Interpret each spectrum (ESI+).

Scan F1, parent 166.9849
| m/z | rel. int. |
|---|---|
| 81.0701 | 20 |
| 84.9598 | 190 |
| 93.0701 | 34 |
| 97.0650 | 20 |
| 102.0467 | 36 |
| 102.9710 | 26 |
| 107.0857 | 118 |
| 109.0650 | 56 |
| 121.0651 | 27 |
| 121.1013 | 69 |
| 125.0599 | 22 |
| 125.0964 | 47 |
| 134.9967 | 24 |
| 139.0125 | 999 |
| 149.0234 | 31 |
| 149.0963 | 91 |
Not annotated. It comes off at 11.4 min.

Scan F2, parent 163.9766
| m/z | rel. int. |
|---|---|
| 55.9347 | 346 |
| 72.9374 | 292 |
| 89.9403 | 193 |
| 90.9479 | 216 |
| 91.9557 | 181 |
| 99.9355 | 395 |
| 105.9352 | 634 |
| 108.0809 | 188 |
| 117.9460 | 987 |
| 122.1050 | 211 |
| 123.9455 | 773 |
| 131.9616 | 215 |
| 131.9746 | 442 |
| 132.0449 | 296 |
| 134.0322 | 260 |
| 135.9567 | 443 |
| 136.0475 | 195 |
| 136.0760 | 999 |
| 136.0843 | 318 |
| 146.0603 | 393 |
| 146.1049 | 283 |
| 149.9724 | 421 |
Reads as inorganic or metal-containing ion. It comes off at 11.5 min.

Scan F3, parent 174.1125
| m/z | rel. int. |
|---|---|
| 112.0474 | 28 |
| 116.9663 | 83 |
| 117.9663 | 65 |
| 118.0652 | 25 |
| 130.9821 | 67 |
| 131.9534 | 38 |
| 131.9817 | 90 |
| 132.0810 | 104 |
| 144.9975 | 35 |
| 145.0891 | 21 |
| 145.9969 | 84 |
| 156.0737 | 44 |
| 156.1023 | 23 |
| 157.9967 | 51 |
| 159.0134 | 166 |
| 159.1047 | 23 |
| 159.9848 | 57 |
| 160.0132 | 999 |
Tentative composition C8H16NO3+. The call may need more than this one scan. It comes off at 11.3 min.

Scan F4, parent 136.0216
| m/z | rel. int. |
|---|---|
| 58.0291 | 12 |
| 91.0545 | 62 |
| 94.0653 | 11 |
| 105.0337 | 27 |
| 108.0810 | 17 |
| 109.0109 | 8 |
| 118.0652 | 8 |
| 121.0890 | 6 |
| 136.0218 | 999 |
Tentative composition C7H6NS+. It comes off at 11.4 min.

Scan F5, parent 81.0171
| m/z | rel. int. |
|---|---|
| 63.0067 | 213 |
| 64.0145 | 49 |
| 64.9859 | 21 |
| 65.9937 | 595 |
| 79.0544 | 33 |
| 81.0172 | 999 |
Precursor loses H2O to 63.0067. It comes off at 11.5 min.

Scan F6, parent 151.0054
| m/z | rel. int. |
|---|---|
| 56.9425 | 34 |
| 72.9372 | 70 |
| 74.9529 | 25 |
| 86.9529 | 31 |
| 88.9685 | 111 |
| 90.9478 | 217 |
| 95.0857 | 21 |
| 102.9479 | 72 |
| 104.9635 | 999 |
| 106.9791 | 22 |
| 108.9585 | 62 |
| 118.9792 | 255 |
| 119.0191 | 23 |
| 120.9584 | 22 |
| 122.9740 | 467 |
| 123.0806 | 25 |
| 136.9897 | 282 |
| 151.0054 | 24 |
Reads as inorganic or metal-containing ion. It comes off at 11.4 min.

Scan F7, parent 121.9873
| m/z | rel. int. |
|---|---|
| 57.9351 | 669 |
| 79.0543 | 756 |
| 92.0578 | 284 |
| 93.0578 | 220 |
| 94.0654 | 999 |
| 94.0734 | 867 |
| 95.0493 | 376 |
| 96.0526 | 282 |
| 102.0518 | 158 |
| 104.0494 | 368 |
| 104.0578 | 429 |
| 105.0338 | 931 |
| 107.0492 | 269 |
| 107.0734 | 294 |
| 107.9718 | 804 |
No annotation. It comes off at 11.4 min.

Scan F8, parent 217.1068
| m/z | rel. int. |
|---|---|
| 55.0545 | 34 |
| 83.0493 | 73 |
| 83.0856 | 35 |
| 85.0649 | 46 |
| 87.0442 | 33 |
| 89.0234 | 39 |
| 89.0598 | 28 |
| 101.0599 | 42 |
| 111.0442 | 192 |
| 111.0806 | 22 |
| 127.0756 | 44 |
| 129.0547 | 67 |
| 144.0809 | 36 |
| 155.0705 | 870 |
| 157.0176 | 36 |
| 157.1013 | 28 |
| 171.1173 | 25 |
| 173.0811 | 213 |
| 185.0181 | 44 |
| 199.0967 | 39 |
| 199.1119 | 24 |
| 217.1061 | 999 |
Tentatively Lactone G (AA-DEG), O=C1CCCCC(=O)OCCOCCO1 or a related isomer (C10H16O5, [M+H]+). It comes off at 11.4 min.
Chance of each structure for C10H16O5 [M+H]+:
  Lactone G (AA-DEG), O=C1CCCCC(=O)OCCOCCO1: 0.46
  not listed: 0.54
Fragment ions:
  83.0493: C5H7O+ (C5H10O4 lost)
  83.0856: C6H11+ (C4H6O5 lost)
  85.0649: C5H9O+ (C5H8O4 lost)
  89.0234: C3H5O3+ (C7H12O2 lost)
  101.0599: C5H9O2+ (C5H8O3 lost)
  111.0442: C6H7O2+ (C4H10O3 lost)
  127.0756: C7H11O2+ (C3H6O3 lost)
  129.0547: C6H9O3+ (C4H8O2 lost)
  155.0705: C8H11O3+ (C2H6O2 lost)
  173.0811: C8H13O4+ (C2H4O lost)
  199.0967: C10H15O4+ (H2O lost)
  217.1061: precursor

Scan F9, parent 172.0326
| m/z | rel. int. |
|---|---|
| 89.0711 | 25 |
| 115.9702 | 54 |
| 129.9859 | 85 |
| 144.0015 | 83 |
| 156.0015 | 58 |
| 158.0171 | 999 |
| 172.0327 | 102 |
Reads as metal adduct ion. It comes off at 11.4 min.

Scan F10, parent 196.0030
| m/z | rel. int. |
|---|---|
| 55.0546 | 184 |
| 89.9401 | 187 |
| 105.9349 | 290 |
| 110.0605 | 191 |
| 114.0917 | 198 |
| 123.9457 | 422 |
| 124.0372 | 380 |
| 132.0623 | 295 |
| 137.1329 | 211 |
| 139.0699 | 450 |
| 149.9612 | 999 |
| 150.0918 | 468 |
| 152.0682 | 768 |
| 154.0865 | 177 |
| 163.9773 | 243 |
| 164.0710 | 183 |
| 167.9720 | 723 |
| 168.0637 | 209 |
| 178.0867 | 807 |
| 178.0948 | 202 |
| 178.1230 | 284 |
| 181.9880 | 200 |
Likely iron adduct ion: FeC4H12O5+. This scan alone may not settle the call. It comes off at 11.5 min.

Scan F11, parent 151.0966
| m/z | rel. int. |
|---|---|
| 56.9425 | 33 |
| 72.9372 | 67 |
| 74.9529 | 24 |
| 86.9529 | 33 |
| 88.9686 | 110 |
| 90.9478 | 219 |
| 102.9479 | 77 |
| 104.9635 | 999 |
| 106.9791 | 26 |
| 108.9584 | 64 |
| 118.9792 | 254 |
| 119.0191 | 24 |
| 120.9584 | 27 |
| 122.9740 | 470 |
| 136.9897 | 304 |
Ion C6H15O4+, likely [M+H]+ of C6H14O4; structure open. Much of the strong signal is not assigned to this ion. It comes off at 11.3 min.

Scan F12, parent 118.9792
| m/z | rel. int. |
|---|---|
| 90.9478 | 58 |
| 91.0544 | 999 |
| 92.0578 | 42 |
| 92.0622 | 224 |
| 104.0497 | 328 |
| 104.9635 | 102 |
No annotation. It comes off at 11.5 min.

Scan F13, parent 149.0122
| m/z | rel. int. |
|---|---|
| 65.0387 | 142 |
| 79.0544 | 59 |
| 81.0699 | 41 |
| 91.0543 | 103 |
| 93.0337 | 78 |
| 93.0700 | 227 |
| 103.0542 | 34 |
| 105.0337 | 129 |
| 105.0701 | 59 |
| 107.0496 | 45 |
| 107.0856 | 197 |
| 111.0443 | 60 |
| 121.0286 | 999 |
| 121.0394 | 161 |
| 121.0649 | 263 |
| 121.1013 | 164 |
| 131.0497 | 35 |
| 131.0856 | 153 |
Unassigned. It comes off at 11.4 min.

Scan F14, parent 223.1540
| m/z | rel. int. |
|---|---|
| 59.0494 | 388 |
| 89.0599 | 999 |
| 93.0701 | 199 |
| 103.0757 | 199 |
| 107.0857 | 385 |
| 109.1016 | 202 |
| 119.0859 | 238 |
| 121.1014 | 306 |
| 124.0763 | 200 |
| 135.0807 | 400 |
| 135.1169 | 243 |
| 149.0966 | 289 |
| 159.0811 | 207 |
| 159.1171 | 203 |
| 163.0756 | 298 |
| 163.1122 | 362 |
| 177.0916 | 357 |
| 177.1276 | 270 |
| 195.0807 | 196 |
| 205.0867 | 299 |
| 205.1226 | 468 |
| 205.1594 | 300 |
Low-mass fragments fit 124.0763 C7H10NO+, 103.0757 C5H11O2+, 89.0599 C4H9O2+, 59.0494 C3H7O+. It comes off at 11.3 min.

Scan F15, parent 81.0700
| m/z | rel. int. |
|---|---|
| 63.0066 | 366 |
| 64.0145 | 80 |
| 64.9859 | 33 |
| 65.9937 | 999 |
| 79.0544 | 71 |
Tentative composition C6H9+. May be an in-source fragment. It comes off at 11.4 min.

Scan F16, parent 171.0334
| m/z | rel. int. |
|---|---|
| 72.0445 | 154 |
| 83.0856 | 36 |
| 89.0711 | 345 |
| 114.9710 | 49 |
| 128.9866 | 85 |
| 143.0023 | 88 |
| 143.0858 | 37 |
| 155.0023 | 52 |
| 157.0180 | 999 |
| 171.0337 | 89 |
Likely calcium adduct ion: CaC7H10NNa+. It comes off at 11.4 min.

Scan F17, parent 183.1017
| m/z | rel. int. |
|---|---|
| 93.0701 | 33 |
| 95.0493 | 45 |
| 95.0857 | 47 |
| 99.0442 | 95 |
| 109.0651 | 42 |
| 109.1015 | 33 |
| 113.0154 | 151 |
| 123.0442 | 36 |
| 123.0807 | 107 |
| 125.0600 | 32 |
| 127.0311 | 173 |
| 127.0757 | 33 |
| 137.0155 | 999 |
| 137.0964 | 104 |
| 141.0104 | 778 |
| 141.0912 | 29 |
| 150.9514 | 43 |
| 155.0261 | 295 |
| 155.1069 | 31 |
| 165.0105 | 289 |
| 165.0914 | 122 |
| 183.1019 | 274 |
Ion C10H15O3+, likely [M+H]+ of C10H14O3; structure open. Much of the strong signal is not assigned to this ion. It comes off at 11.5 min.

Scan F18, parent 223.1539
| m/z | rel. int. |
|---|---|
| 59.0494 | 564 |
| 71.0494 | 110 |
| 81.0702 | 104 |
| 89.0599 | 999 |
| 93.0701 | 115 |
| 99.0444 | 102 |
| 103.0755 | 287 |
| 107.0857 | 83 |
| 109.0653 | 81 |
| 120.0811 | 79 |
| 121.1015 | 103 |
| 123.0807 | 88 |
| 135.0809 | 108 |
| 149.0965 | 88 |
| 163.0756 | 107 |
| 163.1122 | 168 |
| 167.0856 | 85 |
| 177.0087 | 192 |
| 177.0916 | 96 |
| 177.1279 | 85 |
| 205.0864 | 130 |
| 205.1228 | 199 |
Ion C10H23O5+, likely [M+H]+ of C10H22O5; structure open. It comes off at 11.5 min.
Fragment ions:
  59.0494: C3H7O+ (C7H16O4 lost)
  71.0494: C4H7O+ (C6H16O4 lost)
  81.0702: C6H9+ (C4H14O5 lost)
  89.0599: C4H9O2+ (C6H14O3 lost)
  93.0701: C7H9+ (C3H14O5 lost)
  99.0444: C5H7O2+ (C5H16O3 lost)
  103.0755: C5H11O2+ (C5H12O3 lost)
  107.0857: C8H11+ (C2H12O5 lost)
  109.0653: C7H9O+ (C3H14O4 lost)
  121.1015: C9H13+ (CH10O5 lost)
  123.0807: C8H11O+ (C2H12O4 lost)
  135.0809: C9H11O+ (CH12O4 lost)

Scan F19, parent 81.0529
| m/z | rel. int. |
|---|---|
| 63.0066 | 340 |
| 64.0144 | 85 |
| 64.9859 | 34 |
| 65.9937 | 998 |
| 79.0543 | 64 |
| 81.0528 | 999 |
Tentative composition C5H6N+. The selected precursor is its M+1 isotope peak. It comes off at 11.4 min.

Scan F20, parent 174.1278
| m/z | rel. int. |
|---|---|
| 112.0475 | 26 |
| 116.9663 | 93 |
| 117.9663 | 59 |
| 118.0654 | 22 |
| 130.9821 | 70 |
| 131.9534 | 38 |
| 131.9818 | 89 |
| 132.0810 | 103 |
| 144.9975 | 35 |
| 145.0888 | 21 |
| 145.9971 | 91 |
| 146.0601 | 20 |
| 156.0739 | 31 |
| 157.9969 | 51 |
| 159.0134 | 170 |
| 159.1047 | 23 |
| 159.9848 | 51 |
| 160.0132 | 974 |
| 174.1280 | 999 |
Tentative composition C12H16N+. Another ion of the same compound would help confirm this. It comes off at 11.4 min.

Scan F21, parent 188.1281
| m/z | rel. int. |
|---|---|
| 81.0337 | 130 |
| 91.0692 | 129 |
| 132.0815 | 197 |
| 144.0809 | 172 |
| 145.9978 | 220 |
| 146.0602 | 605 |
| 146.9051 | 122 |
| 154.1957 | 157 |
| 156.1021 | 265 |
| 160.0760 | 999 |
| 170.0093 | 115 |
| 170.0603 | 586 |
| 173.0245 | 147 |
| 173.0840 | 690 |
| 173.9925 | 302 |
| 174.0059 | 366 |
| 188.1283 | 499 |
Composition C9H18NO3+; not identified further. This scan alone may not settle the call. It comes off at 11.3 min.

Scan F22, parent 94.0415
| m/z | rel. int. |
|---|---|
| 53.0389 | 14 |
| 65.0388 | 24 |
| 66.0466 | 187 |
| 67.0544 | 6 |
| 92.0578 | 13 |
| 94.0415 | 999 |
Precursor loses CO to 66.0466. Low-mass fragments fit 65.0388 C5H5+, 53.0389 C4H5+. It comes off at 11.4 min.

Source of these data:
Acquired on: Q Exactive HF
Method: LC-HRMS Q Exactive HF, positive mode
Extract: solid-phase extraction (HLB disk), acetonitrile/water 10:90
Material: river surface water
Setting: river, Luxembourg monitoring
Data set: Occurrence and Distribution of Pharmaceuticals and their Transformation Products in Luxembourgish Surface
